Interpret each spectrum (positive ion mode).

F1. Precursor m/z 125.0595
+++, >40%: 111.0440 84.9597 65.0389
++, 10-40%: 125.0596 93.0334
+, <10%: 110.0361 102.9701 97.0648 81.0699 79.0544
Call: Peaks explained: 111.0440 C6H7O2+, 93.0334 C6H5O+, 79.0544 C6H7+, 65.0389 C5H5+. Likely Guaiacol, COc1ccccc1O (C7H8O2, [M+H]+). Class: Phenols. Confidence 0.83. Eluted at 2.4 min.
Structure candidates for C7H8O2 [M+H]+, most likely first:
  Guaiacol, COc1ccccc1O (0.83)
  methyl cyclopenta-1,4-diene-1-carboxylate, COC(=O)C1=CCC=C1 (0.06)
  not listed (0.11)

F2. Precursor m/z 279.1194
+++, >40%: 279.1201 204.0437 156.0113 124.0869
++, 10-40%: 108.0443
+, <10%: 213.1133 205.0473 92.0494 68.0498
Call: Ion formula C13H20NaO5+; adduct and structure open. This ion alone may not settle the call. Eluted at 2.4 min.

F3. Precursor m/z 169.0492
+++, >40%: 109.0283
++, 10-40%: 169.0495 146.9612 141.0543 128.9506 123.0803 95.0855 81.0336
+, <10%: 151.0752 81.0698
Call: Ion formula C8H9O4+; adduct and structure open. This scan alone may not settle the call. Confidence 0.95. Eluted at 2.4 min.
Structure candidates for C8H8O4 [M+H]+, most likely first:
  [(3R,7S)-4-oxo-1-oxaspiro[2.4]hept-5-en-7-yl] acetate, CC(=O)OC1C=CC(=O)C12CO2 (0.13)
  5-Hydroxyvanillin, COc1cc(C=O)cc(O)c1O (0.12)
  (1-hydroxy-4-oxocyclohexa-2,5-dien-1-yl) acetate, CC(=O)OC1(O)C=CC(=O)C=C1 (0.04)
  not listed (0.71)

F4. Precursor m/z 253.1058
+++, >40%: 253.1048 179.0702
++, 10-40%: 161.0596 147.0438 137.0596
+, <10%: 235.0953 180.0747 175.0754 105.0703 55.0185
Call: Tentative formulas, best first: C13H17O5+ 0.79. The first would be C13H16O5 as [M+H]+. Under C13H17O5+: fragments: 179.0702 C10H11O3+, 175.0754 C11H11O2+, 161.0596 C10H9O2+, 147.0438 C9H7O2+, 137.0596 C8H9O2+, 105.0703 C8H9+. Eluted at 2.5 min.

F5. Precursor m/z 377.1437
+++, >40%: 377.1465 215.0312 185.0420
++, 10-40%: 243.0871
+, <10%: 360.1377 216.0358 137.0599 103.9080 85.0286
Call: Ion formula C17H21N4O6+; adduct and structure open. This scan alone may not settle the call. Eluted at 2.5 min.

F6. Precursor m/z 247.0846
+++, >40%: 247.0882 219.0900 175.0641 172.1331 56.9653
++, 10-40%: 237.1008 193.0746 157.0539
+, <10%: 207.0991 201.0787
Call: Mass differences fit CO to 219.0900. Eluted at 2.5 min.

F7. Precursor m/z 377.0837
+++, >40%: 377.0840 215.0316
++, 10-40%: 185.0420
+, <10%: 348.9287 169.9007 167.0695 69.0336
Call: [M+Na]+ of C16H18O9; a weak lead is Scopolin, COc1cc2ccc(=O)oc2cc1OC1OC(CO)C(O)C(O)C1O or something close to it. Confidence 0.55. Eluted at 2.5 min.
Structure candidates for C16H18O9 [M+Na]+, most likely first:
  Scopolin, COc1cc2ccc(=O)oc2cc1OC1OC(CO)C(O)C(O)C1O (0.15)
  COc1cc(=O)c2c(OC3OC(CO)C(O)C(O)C3O)cccc2o1 (0.04)
  not listed (0.81)

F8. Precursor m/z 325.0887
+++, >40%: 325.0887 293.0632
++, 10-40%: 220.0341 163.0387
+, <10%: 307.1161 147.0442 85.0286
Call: Peaks explained: 293.0632 C12H14NaO7+, 163.0387 C9H7O3+, 147.0442 C9H7O2+, 85.0286 C4H5O2+. Best ion formula, uncertain: C13H18NaO8+. Confidence 0.72. Eluted at 2.5 min.
Structure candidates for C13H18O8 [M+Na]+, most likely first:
  C=C1OC(OC)C(OC(C)=O)C(OC(C)=O)C1OC(C)=O (0.10)
  not listed (0.90)

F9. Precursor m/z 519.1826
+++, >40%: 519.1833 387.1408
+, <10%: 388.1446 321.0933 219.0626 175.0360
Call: Fragments: 387.1408 C19H24NaO7+, 321.0933 C14H18NaO7+, 219.0626 C10H12NaO4+. Best ion formula, uncertain: C24H32NaO11+. Confidence 0.90. Eluted at 2.6 min.

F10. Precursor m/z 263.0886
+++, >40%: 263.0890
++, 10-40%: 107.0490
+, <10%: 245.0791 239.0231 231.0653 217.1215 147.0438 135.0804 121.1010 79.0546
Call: Fragment formulas: 245.0791 C12H14NaO4+, 147.0438 C9H7O2+, 135.0804 C9H11O+, 121.1010 C9H13+, 107.0490 C7H7O+, 79.0546 C6H7+. Best ion formula, uncertain: C12H16NaO5+. Confidence 0.55. Eluted at 2.6 min.

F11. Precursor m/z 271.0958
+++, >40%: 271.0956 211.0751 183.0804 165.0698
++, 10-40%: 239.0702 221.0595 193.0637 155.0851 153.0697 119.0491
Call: Main product ions: 221.0595 C15H9O2+, 211.0751 C14H11O2+, 193.0637 C14H9O+, 183.0804 C13H11O+, 165.0698 C13H9+, 119.0491 C8H7O+. [M+H]+ of C16H14O4; a weak lead is COc1cc(C=Cc2ccc(O)c(C=O)c2)ccc1O or something close to it. Class: Stilbenes. Confidence 0.50. Eluted at 2.7 min.
Structure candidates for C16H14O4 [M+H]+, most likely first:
  COc1cc(C=Cc2ccc(O)c(C=O)c2)ccc1O (0.12)
  COc1cc(C=Cc2ccc(O)cc2)cc(C=O)c1O (in silico) (0.05)
  not listed (0.83)

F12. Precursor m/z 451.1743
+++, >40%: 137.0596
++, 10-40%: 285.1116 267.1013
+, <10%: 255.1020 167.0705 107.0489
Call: Assigned ions: 285.1116 C17H17O4+, 267.1013 C17H15O3+, 255.1020 C16H15O3+, 167.0705 C9H11O3+, 137.0596 C8H9O2+, 107.0489 C7H7O+. Likely formula C26H26O7 ([M+H]+, ion C26H27O7+). Confidence 0.85. Eluted at 2.7 min.
Structure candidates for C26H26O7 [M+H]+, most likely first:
  COc1cc(C2Oc3cc(OCCO)c4c(c3CC2O)CCc2cc(O)ccc2-4)ccc1O (0.50)
  not listed (0.50)

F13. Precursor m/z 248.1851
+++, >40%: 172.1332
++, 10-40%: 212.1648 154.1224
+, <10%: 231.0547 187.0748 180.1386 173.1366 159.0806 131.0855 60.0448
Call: Fragments: 212.1648 C12H22NO2+, 172.1332 C9H18NO2+, 154.1224 C9H16NO+. Likely formula C12H25NO4 ([M+H]+, ion C12H26NO4+). Confidence 0.78. Eluted at 2.7 min.

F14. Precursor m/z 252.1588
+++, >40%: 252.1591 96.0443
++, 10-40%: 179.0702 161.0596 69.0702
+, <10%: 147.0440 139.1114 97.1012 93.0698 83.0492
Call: Assigned ions: 179.0702 C10H11O3+, 96.0443 C5H6NO+. Likely formula C14H21NO3 ([M+H]+, ion C14H22NO3+). Confidence 0.85. Eluted at 2.7 min.

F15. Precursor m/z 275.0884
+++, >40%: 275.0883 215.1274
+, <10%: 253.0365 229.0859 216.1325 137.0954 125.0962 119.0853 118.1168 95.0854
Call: Best ion formula, uncertain: C13H16NaO5+. This ion alone may not settle the call. Eluted at 2.7 min.

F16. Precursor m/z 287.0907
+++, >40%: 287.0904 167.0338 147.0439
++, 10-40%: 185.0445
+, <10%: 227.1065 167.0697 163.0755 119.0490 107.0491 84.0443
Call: Likely Sakuranetin, COc1cc(O)c2c(c1)OC(c1ccc(O)cc1)CC2=O (C16H14O5, [M+H]+). Class: Flavonoids. Confidence 0.72. Eluted at 2.7 min.
Structure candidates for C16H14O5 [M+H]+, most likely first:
  Sakuranetin, COc1cc(O)c2c(c1)OC(c1ccc(O)cc1)CC2=O (0.72)
  not listed (0.28)

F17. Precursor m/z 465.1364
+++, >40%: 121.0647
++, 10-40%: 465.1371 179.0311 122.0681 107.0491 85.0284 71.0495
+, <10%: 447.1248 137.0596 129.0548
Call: Main product ions: 137.0596 C8H9O2+, 129.0548 C6H9O3+, 121.0647 C8H9O+, 107.0491 C7H7O+, 85.0284 C4H5O2+, 71.0495 C4H7O+. Best ion formula, uncertain: C22H25O11+. Confidence 0.51. Eluted at 2.7 min.

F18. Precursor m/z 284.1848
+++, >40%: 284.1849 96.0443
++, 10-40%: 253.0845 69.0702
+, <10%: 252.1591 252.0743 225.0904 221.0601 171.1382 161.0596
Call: Peaks explained: 252.1591 C14H22NO3+, 171.1382 C10H19O2+, 96.0443 C5H6NO+, 69.0702 C5H9+. Best ion formula, uncertain: C15H26NO4+. Confidence 0.78. Eluted at 2.7 min.

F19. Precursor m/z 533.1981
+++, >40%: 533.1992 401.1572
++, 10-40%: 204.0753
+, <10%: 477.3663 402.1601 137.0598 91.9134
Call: [M+Na]+ of C25H34O11; a weak lead is COc1cc(CCCO)ccc1OC(CO)C(O)c1ccc(OC2OCC(O)C(O)C2O)c(OC)c1 or something close to it. Class: Lignan glycosides. Confidence 0.52. Eluted at 2.7 min.
Structure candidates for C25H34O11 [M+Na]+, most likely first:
  COc1cc(CCCO)ccc1OC(CO)C(O)c1ccc(OC2OCC(O)C(O)C2O)c(OC)c1 (0.34)
  not listed (0.66)

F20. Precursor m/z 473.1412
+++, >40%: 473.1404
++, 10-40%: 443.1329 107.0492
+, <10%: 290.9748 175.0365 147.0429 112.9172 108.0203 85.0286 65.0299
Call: Assigned ions: 175.0365 C8H8NaO3+, 107.0492 C7H7O+, 85.0286 C4H5O2+. Best ion formula, uncertain: C22H26NaO10+. Confidence 0.78. Eluted at 2.8 min.
Structure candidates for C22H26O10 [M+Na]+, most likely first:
  Forsythenside A, O=C1C=CC(O)(CCOC2OC(COC(=O)Cc3ccc(O)cc3)C(O)C(O)C2O)C=C1 (0.10)
  Ternstroside b, O=C(Cc1ccc(O)cc1)OC1C(OCCc2ccc(O)c(O)c2)OC(CO)C(O)C1O (0.05)
  not listed (0.85)

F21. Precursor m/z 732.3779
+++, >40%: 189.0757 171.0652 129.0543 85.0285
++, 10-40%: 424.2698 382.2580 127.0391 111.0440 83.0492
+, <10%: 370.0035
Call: Main product ions: 189.0757 C8H13O5+, 171.0652 C8H11O4+, 85.0285 C4H5O2+. Best ion formula, uncertain: C35H58NO15+. Confidence 0.76. Eluted at 2.8 min.

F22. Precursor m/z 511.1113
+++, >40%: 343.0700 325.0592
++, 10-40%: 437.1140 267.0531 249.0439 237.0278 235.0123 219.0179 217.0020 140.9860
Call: Tentative formulas, best first: C20H23N4O10S+ 0.15. Eluted at 2.8 min.

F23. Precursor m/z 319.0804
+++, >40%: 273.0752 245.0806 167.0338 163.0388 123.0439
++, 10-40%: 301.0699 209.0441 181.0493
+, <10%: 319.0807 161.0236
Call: Assigned ions: 167.0338 C8H7O4+, 163.0388 C9H7O3+, 123.0439 C7H7O2+. [M+H]+ of C16H14O7; best candidate, uncertain: COc1cc(O)c2c(c1)OC(c1ccc(O)c(O)c1)C(O)C2=O. Class: Flavonoids. Confidence 0.57. Eluted at 2.8 min.
Structure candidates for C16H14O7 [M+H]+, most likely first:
  COc1cc(O)c2c(c1)OC(c1ccc(O)c(O)c1)C(O)C2=O (0.57)
  Cc1c(O)cc2c(c1O)C(=O)C(O)C(c1ccc(O)c(O)c1)O2 (0.11)
  Cc1c(O)cc(O)c2c1OC(c1ccc(O)c(O)c1)C(O)C2=O (0.05)
  not listed (0.27)

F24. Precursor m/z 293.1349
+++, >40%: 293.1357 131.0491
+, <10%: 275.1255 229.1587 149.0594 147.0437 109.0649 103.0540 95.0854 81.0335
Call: Best ion formula, uncertain: C14H22NaO5+. This ion alone may not settle the call. Confidence 0.83. Eluted at 2.8 min.

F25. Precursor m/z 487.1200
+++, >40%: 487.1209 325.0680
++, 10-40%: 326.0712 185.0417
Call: Fragment formulas: 325.0680 C16H14NaO6+, 185.0417 C6H10NaO5+. [M+Na]+ of C22H24O11; a weak lead is COc1cc(OC2OC(CO)C(O)C(O)C2O)c2c(c1)OC(c1ccc(O)cc1)C(O)C2=O or something close to it. Confidence 0.51. Eluted at 2.9 min.

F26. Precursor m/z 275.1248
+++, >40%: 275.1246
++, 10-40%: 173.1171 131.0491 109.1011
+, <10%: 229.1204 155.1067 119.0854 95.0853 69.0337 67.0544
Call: Best ion formula, uncertain: C14H20NaO4+. This ion alone may not settle the call. Confidence 0.73. Eluted at 2.9 min.

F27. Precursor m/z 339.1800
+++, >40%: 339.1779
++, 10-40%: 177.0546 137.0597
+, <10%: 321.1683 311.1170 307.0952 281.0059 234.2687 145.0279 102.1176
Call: Tentative formulas, best first: C18H27O6+ 0.88. The first would be C18H26O6 as [M+H]+. Under C18H27O6+: peaks explained: 177.0546 C10H9O3+, 137.0597 C8H9O2+. Eluted at 2.9 min.

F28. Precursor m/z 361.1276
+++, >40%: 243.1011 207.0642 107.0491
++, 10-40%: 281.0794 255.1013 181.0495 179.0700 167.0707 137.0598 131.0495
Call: Main product ions: 207.0642 C11H11O4+, 107.0491 C7H7O+. Likely formula C19H20O7 ([M+H]+, ion C19H21O7+). Confidence 0.74. Eluted at 3.0 min.
Structure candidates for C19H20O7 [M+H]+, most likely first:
  Curlignan, COC(=O)c1cc(OC)c2c(c1)C(CO)C(c1ccc(O)c(OC)c1)O2 (0.15)
  COc1cc(C2Oc3c(O)cc(COC(C)=O)cc3C2CO)ccc1O (0.03)
  COc1cc(C2CC(=O)c3c(O)c(C)c(O)c(C)c3O2)cc(O)c1OC (0.03)
  not listed (0.79)

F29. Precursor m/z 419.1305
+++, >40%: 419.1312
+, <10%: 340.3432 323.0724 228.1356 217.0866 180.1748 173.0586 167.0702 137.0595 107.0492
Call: Best ion formula, uncertain: C19H24NaO9+. This ion alone may not settle the call. Confidence 0.57. Eluted at 3.0 min.

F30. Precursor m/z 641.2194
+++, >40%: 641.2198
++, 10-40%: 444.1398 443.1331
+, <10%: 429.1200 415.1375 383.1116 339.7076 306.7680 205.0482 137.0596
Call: Fragments: 443.1331 C23H23O9+, 137.0596 C8H9O2+. Best ion formula, uncertain: C31H38NaO13+. Confidence 0.81. Eluted at 3.0 min.
Structure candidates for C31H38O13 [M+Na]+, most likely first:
  COc1cc(C(O)C(CO)Oc2c(OC)cc(C3Oc4c(OC)cc(C(O)C(O)CO)cc4C3CO)cc2OC)ccc1O (0.10)
  COc1cc(CC2(O)COC(c3cc(OC)c(OC(CO)C(O)c4ccc(O)c(OC)c4)c(OC)c3)C2(O)CO)ccc1O (in silico) (0.03)
  not listed (0.87)

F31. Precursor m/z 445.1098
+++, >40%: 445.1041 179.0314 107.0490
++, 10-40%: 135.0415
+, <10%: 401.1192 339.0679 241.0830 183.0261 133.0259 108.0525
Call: Tentative formulas, best first: C20H22NaO10+ 0.64. The first would be C20H22O10 as [M+Na]+. Under C20H22NaO10+: peaks explained: 179.0314 C7H8NaO4+, 135.0415 C6H8NaO2+, 107.0490 C7H7O+. Eluted at 3.1 min.

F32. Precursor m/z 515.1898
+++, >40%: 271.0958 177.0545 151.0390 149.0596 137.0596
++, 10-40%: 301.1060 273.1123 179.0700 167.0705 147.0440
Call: Fragments: 177.0545 C10H9O3+, 151.0390 C8H7O3+, 137.0596 C8H9O2+. [M+H]+ of C27H30O10; a weak lead is COc1cc(C(CO)C(=O)c2ccc(OC(CO)C(O)c3ccc(O)c(OC)c3)c(OC)c2)ccc1O or something close to it. Confidence 0.50. Eluted at 3.1 min.
Structure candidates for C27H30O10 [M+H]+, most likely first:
  COc1cc(C(CO)C(=O)c2ccc(OC(CO)C(O)c3ccc(O)c(OC)c3)c(OC)c2)ccc1O (0.34)
  not listed (0.66)

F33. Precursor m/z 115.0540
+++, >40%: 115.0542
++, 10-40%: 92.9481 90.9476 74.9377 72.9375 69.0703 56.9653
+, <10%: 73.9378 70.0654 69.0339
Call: No confident match or formula. Eluted at 3.1 min.

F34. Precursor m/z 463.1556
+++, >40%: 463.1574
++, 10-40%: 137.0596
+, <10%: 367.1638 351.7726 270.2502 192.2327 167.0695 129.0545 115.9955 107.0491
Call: Small ions: 129.0545 C6H9O3+, 107.0491 C7H7O+. Eluted at 3.1 min.

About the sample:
Mass spectrometer: Q Exactive
Preparation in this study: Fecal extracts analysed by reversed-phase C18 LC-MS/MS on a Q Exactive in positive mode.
Sample metadata: run type: medium control
Data set: ONR Primary - Rat - fecal
MassIVE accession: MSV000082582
